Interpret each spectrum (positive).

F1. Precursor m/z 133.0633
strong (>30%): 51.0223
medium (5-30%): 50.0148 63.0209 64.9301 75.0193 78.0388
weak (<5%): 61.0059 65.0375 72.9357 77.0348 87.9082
Ranked ion formulas (unconfirmed): C9H9O+ (52% of fragment height). RT = 2.4 min

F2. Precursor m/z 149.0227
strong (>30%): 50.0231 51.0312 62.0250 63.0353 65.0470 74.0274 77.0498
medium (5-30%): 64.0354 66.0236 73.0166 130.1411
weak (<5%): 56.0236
Ion formula probably C8H5O3+. Some main peaks are unassigned, so the spectrum may be mixed. RT = 2.1 min

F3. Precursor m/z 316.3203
strong (>30%): 57.0692 [C4H9+] 70.0646 [C4H8N+]
medium (5-30%): 55.0404 55.0539 [C4H7+] 58.0732 60.0436 [C2H6NO+] 71.0663 88.0741 [C4H10NO+] 276.0879
weak (<5%): 62.0583 68.0464 71.0866 243.1005 252.8413
Tentatively 2-[2-hydroxyethyl(pentadecyl)amino]ethanol, CCCCCCCCCCCCCCCN(CCO)CCO or a related isomer (C19H41NO2, [M+H]+). RT = 2.4 min.
Chance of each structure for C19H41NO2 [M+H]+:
2-[2-hydroxyethyl(pentadecyl)amino]ethanol, CCCCCCCCCCCCCCCN(CCO)CCO, p=55%
not listed, p=45%

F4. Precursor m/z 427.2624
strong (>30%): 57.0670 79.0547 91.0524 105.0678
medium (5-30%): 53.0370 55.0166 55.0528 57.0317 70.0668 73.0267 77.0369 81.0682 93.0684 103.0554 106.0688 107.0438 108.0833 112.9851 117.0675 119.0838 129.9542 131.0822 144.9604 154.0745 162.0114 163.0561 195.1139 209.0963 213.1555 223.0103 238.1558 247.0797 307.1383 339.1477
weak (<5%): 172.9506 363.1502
Small ions: 79.0547 C6H7+, 73.0267 C3H5O2+, 57.0317 C3H5O+, 55.0528 C4H7+, 55.0166 C3H3O+. RT = 2.3 min

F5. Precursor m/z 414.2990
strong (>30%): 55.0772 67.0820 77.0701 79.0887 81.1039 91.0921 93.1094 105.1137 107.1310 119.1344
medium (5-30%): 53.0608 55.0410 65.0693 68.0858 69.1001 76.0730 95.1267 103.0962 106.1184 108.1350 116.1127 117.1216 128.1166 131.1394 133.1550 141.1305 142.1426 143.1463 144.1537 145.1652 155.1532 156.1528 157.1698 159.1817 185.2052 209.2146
Ion formula C26H40NO3+; adduct and structure open. A better scan would help confirm this. Some main peaks are unassigned, so the spectrum may be mixed. RT = 2.0 min

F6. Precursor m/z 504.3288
strong (>30%): 55.0535 [C4H7+] 67.0536 [C5H7+] 76.0399 [C2H6NO2+] 93.0686 [C7H9+] 95.0844 [C7H11+] 105.0681 [C8H9+] 107.0847 [C8H11+] 119.0871 121.1001 [C9H13+] 131.0843 [C10H11+] 133.1006 [C10H13+] 143.0812 145.1003 [C11H13+] 159.1151 [C12H15+] 171.1144
medium (5-30%): 55.0185 [C3H3O+] 79.0587 81.0671 85.0664 91.0543 [C7H7+] 95.0444 97.0615 109.0600 109.1022 [C8H13+] 123.0788 [C8H11O+] 135.1189 141.0706 [C11H9+] 147.1122 149.0895 157.0990 158.1049 180.0959 183.1129 185.1309 [C14H17+] 211.1421 213.1618 [C16H21+]
Ion formula probably C29H46NO6+. A better scan would help confirm this. RT = 2.0 min

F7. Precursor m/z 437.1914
strong (>30%): 91.0524 93.0681 169.0986
medium (5-30%): 77.0368 94.0651 97.0298 110.0556 119.0881 145.0982 183.1154 189.1287 [C13H17O+] 193.0858 [C11H13O3+] 197.1133 [C9H18NaO3+] 232.0121 280.0946 306.1929
Ion formula probably C24H30NaO6+. A better scan would help confirm this. RT = 2.3 min.
Chance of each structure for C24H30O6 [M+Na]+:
Eplerenone, COC(=O)C1CC2=CC(=O)CCC2(C)C23OC2CC2(C)C(CCC24CCC(=O)O4)C13, p=24%
not listed, p=76%

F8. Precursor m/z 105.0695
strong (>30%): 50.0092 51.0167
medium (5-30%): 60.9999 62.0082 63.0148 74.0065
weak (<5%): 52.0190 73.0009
Ion formula C8H9+; adduct and structure open. Some main peaks are unassigned, so the spectrum may be mixed. RT = 2.0 min

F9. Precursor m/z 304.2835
strong (>30%): 56.0487 [C3H6N+] 57.0699 [C4H9+] 88.0771
medium (5-30%): 57.0528 58.0636 [C3H8N+] 72.0761 74.0616 89.0795 109.9352 208.0587
weak (<5%): 60.0461
Ion formula probably C17H38NO3+. A better scan would help confirm this. RT = 2.2 min

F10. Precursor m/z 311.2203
strong (>30%): 55.0534 [C4H7+] 77.0388 [C6H5+]
medium (5-30%): 53.0383 [C4H5+] 55.0169 [C3H3O+] 57.0667 65.0372 [C5H5+] 67.0532 [C5H7+] 69.0293 71.0509 79.0536 [C6H7+] 83.0532 91.0515 97.0245 140.0477
weak (<5%): 55.9282 59.0506 66.0447 69.0693 91.0084 93.0577 104.0452 120.0556 141.0557 154.0616 210.1373
Ion C18H31O4+, likely [M+H]+ of C18H30O4; structure open. RT = 2.1 min

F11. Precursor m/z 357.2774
strong (>30%): 55.0537 [C4H7+] 67.0536 [C5H7+] 77.0381 [C6H5+] 79.0543 [C6H7+] 81.0692 [C6H9+] 91.0532 [C7H7+] 105.0689 [C8H9+]
medium (5-30%): 53.0373 [C4H5+] 59.0462 68.0567 69.0686 [C5H9+] 85.0600 93.0698 [C7H9+] 94.0744 95.0857 [C7H11+] 103.0527 [C8H7+] 106.0730 107.0856 [C8H11+] 115.0514 116.0611 117.0690 [C9H9+] 118.0799 119.0817 120.0837 128.0609 131.0880 133.1011 [C10H13+] 143.0821 144.9609 145.1032 157.0986 174.1343
weak (<5%): 70.0732 109.0601 109.1003 [C8H13+] 173.1339
Ion formula probably C24H37O2+. RT = 2.2 min

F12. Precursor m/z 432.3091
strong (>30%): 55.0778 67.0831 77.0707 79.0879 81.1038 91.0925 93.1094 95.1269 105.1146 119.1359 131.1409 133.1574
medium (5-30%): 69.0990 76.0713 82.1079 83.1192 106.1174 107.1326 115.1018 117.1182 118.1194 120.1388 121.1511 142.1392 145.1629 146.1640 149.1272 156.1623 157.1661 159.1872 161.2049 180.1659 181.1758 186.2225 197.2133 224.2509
Ion formula C26H42NO4+; adduct and structure open. A better scan would help confirm this. Some main peaks are unassigned, so the spectrum may be mixed. RT = 2.0 min

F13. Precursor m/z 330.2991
strong (>30%): 55.0526 [C4H7+] 57.0683 [C4H9+] 69.0709 [C5H9+] 70.0640 [C4H8N+] 71.0839 [C5H11+] 87.0431 [C4H7O2+]
medium (5-30%): 53.0365 56.0473 57.0375 77.0398 [C6H5+] 83.0592 88.0740 [C4H10NO+] 91.0480 114.0663 119.0761 156.0810
weak (<5%): 67.9017
Ion C19H40NO3+, likely [M+H]+ of C19H39NO3; structure open. RT = 2.2 min

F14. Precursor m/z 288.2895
strong (>30%): 55.0408 57.0689 [C4H9+] 70.0649 [C4H8N+]
medium (5-30%): 55.0537 [C4H7+] 58.0630 68.0502 [C4H6N+] 71.0693
weak (<5%): 119.0783
Ion formula probably C17H38NO2+. RT = 2.1 min.
Chance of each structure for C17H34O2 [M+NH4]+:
Isopropyl myristate, CCCCCCCCCCCCCC(=O)OC(C)C, p=14%
Ethyl pentadecanoate, CCCCCCCCCCCCCCC(=O)OCC, p=5%
Nonyl octanoate, CCCCCCCCCOC(=O)CCCCCCC, p=4%
not listed, p=77%

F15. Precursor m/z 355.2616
strong (>30%): 55.0548 [C4H7+] 67.0538 [C5H7+] 77.0370 [C6H5+] 79.0528 [C6H7+] 91.0525 [C7H7+] 93.0679 103.0504 105.0699 [C8H9+]
medium (5-30%): 53.0373 [C4H5+] 56.0472 56.0565 65.0376 [C5H5+] 71.0826 78.0438 81.0714 85.0606 92.0605 95.0883 106.0734 109.0666 115.0515 117.0689 [C9H9+] 119.0808 121.0991 127.0502 128.0619 129.0682 [C10H9+] 131.0829 133.1002 [C10H13+] 141.0670 142.0785 143.0813 143.0924 153.0663 159.1131 217.0946
Ion formula probably C24H35O2+. This ion alone may not settle the call. RT = 2.3 min

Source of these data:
Organism or sample type: Antarctic bacteria
Instrument: Agilent QTOF
Preparation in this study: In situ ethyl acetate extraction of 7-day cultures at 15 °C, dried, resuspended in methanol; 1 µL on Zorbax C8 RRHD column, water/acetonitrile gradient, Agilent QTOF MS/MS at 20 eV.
Sample metadata: medium: CGA; treatment: lipopolysaccharide (LPS)
Dataset: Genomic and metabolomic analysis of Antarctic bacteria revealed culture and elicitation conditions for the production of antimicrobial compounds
